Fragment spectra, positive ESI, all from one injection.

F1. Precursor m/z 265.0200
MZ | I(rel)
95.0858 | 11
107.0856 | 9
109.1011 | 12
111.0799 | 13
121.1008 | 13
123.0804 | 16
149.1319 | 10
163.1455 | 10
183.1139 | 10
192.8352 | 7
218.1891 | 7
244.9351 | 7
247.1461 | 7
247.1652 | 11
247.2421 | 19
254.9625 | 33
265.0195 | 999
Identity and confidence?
No confident match or formula. Retention 39.4 min.

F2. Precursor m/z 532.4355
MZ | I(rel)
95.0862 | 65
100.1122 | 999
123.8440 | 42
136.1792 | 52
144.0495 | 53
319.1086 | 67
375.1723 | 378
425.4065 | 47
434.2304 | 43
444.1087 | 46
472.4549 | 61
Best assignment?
Best ion formula, uncertain: C33H58NO4+. This scan alone may not settle the call. Retention 37.8 min.
Fragment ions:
- m/z 100.1122 C6H14N+
- m/z 95.0862 C7H11+

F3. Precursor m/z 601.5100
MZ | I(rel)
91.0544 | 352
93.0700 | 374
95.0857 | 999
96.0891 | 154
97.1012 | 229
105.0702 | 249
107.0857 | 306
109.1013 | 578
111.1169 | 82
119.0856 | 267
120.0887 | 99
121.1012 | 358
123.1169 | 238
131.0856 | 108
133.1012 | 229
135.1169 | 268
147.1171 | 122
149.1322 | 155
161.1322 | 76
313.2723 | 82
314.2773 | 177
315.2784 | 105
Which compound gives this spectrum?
By mass alone: 161.1322 C12H17+, 149.1322 C11H17+, 147.1171 C11H15+, 135.1169 C10H15+, 133.1012 C10H13+, 131.0856 C10H11+, 123.1169 C9H15+, 121.1012 C9H13+, 119.0856 C9H11+, 111.1169 C8H15+, 109.1013 C8H13+, 107.0857 C8H11+, 105.0702 C8H9+, 97.1012 C7H13+, 95.0857 C7H11+, 93.0700 C7H9+, 91.0544 C7H7+. Possible markers: 91.0544 (benzyl or tropylium). Retention 41.6 min.

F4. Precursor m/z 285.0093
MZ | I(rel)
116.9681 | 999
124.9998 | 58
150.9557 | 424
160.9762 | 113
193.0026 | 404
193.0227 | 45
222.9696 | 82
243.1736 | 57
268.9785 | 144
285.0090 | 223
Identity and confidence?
Likely inorganic or metal-containing ion. Retention 39.0 min.

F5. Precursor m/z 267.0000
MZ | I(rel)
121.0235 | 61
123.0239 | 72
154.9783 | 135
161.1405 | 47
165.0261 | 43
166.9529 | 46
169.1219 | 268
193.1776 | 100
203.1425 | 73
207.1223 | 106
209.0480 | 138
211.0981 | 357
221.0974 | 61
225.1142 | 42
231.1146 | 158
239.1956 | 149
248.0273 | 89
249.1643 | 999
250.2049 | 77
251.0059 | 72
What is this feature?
Likely inorganic or metal-containing ion. This scan alone may not settle the call. Retention 39.0 min.

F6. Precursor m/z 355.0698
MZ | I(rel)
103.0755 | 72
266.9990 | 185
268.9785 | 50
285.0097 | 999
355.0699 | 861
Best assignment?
Likely siloxane background ion. Retention 38.9 min.

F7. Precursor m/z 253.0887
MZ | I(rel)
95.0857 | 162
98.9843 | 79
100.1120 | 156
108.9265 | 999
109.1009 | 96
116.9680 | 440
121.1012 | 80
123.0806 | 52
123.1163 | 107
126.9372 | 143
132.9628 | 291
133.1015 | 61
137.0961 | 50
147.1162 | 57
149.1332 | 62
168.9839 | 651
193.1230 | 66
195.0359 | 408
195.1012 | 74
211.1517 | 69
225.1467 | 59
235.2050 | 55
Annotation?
By mass alone: 149.1332 C11H17+, 147.1162 C11H15+, 133.1015 C10H13+, 123.1163 C9H15+, 123.0806 C8H11O+, 121.1012 C9H13+, 109.1009 C8H13+, 95.0857 C7H11+. Retention 37.5 min.

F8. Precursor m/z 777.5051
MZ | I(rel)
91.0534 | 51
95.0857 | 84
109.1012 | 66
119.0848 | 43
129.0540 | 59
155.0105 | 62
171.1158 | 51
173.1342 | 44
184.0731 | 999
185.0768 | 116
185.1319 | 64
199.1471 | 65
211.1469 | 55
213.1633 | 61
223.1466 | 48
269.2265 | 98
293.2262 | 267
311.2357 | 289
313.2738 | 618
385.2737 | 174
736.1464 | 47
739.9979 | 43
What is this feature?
By mass alone: 109.1012 C8H13+, 95.0857 C7H11+. Retention 37.7 min.

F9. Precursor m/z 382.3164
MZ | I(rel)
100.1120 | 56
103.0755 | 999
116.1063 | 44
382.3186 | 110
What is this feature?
By mass alone: 103.0755 C5H11O2+, 100.1120 C6H14N+. Retention 36.9 min.

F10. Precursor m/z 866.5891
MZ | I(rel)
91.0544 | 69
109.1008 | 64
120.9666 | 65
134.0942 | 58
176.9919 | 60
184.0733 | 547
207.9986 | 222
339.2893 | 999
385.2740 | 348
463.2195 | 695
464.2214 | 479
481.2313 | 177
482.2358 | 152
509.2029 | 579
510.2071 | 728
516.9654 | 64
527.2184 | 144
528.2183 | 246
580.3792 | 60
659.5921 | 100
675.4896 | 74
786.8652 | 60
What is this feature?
A weak lead: PS 42:5, C48H84NO10P, [M+H]+. Retention 37.8 min.
Fragment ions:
- m/z 385.2740 C25H37O3+
- m/z 339.2893 C21H39O3+
- m/z 184.0733 C5H15NO4P+
- m/z 109.1008 C8H13+
- m/z 91.0544 C7H7+

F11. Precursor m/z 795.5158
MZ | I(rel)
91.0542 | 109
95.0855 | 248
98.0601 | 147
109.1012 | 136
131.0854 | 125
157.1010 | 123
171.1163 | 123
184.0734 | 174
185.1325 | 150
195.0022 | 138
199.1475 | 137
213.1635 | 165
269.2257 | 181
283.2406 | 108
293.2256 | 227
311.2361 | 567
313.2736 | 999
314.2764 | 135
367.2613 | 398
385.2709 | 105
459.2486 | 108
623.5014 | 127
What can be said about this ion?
C44H76O10P+; most likely C44H77O11P as [M+H-H2O]+. No structure assigned. Retention 41.1 min.
Fragment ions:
- m/z 459.2486 C23H40O7P+
- m/z 385.2709 C18H42O6P+
- m/z 367.2613 C18H40O5P+
- m/z 313.2736 C19H37O3+
- m/z 293.2256 C22H29+
- m/z 269.2257 C20H29+
- m/z 213.1635 C16H21+
- m/z 199.1475 C15H19+
- m/z 185.1325 C14H17+
- m/z 184.0734 C9H12O4+•
- m/z 171.1163 C13H15+
- m/z 157.1010 C12H13+
- m/z 131.0854 C10H11+
- m/z 109.1012 C8H13+
- m/z 95.0855 C7H11+
- m/z 91.0542 C7H7+

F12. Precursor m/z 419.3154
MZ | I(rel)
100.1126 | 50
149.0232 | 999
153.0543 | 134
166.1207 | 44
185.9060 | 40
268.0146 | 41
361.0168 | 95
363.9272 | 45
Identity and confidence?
C26H43O4+; most likely C26H42O4 as [M+H]+. No structure assigned. Retention 40.6 min.
Chance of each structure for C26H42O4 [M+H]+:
- Diisononyl phthalate, CC(C)CCCCCCOC(=O)c1ccccc1C(=O)OCCCCCCC(C)C: 0.09
- Octyl decyl phthalate, CCCCCCCCCCOC(=O)c1ccccc1C(=O)OCCCCCCCC: 0.06
- 1-O-dodecyl 2-O-(4-methylpentyl) benzene-1,2-dicarboxylate, CCCCCCCCCCCCOC(=O)c1ccccc1C(=O)OCCCC(C)C: 0.04
- Dinonyl phthalate, CCCCCCCCCOC(=O)c1ccccc1C(=O)OCCCCCCCCC: 0.04
- Di(2-nonyl) phthalate, CCCCCCCC(C)OC(=O)c1ccccc1C(=O)OC(C)CCCCCCC: 0.03
- other: 0.74
Fragment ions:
- m/z 153.0543 C8H9O3+
- m/z 149.0232 C8H5O3+

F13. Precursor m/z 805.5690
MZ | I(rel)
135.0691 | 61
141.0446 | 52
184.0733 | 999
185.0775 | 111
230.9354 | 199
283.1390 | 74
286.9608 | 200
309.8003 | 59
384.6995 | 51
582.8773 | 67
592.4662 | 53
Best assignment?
C42H82N2O10P+; most likely C42H78NO10P as [M+NH4]+. No structure assigned. Retention 41.9 min.
Fragment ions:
- m/z 184.0733 C5H15NO4P+
- m/z 141.0446 C9H5N2+

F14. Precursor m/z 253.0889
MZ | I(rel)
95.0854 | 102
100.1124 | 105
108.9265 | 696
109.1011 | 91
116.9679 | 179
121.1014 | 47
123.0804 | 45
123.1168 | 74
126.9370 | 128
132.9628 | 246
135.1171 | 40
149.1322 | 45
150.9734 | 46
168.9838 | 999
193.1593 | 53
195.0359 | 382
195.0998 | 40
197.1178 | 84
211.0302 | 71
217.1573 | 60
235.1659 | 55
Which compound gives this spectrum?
By mass alone: 123.1168 C9H15+, 109.1011 C8H13+, 95.0854 C7H11+. Retention 39.7 min.

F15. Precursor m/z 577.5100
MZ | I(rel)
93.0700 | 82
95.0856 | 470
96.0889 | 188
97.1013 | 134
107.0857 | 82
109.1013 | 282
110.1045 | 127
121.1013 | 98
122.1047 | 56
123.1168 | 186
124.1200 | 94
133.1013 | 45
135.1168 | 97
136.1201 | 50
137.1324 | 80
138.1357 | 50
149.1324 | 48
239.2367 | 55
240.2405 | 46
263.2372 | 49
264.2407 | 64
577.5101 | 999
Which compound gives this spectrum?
By mass alone: 149.1324 C11H17+, 137.1324 C10H17+, 135.1168 C10H15+, 133.1013 C10H13+, 123.1168 C9H15+, 121.1013 C9H13+, 109.1013 C8H13+, 107.0857 C8H11+, 97.1013 C7H13+, 95.0856 C7H11+, 93.0700 C7H9+. Retention 41.9 min.

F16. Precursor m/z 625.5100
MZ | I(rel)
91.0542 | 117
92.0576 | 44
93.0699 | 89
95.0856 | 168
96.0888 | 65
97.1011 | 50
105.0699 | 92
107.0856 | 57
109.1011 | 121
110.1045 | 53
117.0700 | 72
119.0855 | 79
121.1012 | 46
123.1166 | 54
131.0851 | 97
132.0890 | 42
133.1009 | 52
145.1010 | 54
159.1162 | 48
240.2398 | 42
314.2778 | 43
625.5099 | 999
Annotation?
By mass alone: 159.1162 C12H15+, 145.1010 C11H13+, 133.1009 C10H13+, 131.0851 C10H11+, 123.1166 C9H15+, 121.1012 C9H13+, 119.0855 C9H11+, 117.0700 C9H9+, 109.1011 C8H13+, 107.0856 C8H11+, 105.0699 C8H9+, 97.1011 C7H13+, 95.0856 C7H11+, 93.0699 C7H9+, 91.0542 C7H7+. Possible markers: 91.0542 (benzyl or tropylium). Retention 40.1 min.

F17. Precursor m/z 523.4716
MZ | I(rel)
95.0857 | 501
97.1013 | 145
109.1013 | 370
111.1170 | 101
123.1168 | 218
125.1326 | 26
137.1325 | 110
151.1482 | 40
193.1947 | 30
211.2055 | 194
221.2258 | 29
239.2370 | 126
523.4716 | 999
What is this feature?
Best ion formula, uncertain: C33H63O4+. Retention 38.6 min.
Fragment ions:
- m/z 523.4716 C33H63O4+ precursor
- m/z 239.2370 C16H31O+
- m/z 221.2258 C16H29+
- m/z 211.2055 C14H27O+
- m/z 193.1947 C14H25+
- m/z 151.1482 C11H19+
- m/z 137.1325 C10H17+
- m/z 125.1326 C9H17+
- m/z 123.1168 C9H15+
- m/z 111.1170 C8H15+
- m/z 109.1013 C8H13+
- m/z 97.1013 C7H13+
- m/z 95.0857 C7H11+

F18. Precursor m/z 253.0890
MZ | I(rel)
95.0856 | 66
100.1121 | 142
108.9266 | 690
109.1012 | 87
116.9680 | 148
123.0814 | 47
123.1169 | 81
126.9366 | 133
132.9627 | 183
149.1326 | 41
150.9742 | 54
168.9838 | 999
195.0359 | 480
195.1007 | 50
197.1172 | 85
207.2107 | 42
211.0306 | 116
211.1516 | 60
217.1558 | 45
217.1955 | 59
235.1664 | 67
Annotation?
By mass alone: 123.1169 C9H15+, 109.1012 C8H13+, 95.0856 C7H11+. Retention 38.6 min.

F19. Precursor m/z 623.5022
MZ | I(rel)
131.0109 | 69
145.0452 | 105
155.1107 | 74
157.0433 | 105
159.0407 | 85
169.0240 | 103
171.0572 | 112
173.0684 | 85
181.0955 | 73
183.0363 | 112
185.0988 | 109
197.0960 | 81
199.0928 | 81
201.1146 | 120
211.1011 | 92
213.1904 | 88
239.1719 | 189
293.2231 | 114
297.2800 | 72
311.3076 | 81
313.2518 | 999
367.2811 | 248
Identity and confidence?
Ion formula C41H67O4+; adduct and structure open. This scan alone may not settle the call. Retention 40.2 min.

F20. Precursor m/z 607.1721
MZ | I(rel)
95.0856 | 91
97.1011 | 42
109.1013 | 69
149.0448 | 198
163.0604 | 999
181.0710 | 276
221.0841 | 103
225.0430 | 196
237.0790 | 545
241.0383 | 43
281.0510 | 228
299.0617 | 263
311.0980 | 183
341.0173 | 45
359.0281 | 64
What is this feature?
By mass alone: 109.1013 C8H13+, 95.0856 C7H11+. Retention 39.4 min.

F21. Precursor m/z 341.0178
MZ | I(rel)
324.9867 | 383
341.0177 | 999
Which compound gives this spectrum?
Candidate ion formulas, none certain: C10H15O9P2+ 0.51; C14H14ClN2O2S2+ 0.39. If right, neutral C10H14O9P2, [M+H]+. Retention 39.0 min.

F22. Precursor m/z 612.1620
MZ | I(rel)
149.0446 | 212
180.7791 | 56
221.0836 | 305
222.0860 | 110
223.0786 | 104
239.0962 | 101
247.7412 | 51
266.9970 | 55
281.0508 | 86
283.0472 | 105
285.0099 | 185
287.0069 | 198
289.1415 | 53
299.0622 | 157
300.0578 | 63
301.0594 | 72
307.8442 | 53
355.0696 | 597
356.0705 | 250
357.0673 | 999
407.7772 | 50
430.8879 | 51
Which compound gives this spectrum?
Likely siloxane background ion. Retention 39.8 min.

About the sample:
Organism: Mus musculus
Acquired on: LTQ Orbitrap Velos
Study design: Mouse lungs were collected after infection with wild-type H7N9 influenza virus, mutant H7N9 viruses or mock inoculum. Lipidomics was measured at 1, 2, 4 and 7 days post infection to follow the host lipid response over time.
Run details: method: lipidomics LC-MS/MS positive mode, LTQ Orbitrap Velos; time: 4 days; material: lung
Project: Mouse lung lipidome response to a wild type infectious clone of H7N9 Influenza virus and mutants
Keywords: omics, lipidomics, H7N9
Accession: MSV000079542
